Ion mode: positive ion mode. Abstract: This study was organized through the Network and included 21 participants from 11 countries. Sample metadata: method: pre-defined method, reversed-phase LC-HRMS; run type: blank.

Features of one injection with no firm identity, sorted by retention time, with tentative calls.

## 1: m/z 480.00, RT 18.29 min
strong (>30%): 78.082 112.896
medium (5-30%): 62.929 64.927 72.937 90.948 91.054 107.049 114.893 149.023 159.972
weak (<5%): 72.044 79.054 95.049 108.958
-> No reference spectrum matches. No formula scored well. Low-mass fragments fit 149.023 C8H5O3+, 107.049 C7H7O+, 91.054 C7H7+.

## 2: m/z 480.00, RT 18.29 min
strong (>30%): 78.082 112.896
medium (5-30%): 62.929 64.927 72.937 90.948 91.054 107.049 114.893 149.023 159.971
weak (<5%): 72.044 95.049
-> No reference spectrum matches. No formula scored well. Low-mass fragments fit 107.049 C7H7O+, 91.054 C7H7+.

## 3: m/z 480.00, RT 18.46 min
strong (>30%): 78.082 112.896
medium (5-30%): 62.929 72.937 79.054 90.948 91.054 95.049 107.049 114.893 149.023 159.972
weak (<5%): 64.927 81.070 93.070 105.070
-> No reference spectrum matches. No formula scored well. Low-mass fragments fit 107.049 C7H7O+, 95.049 C6H7O+, 91.054 C7H7+, 79.054 C6H7+.
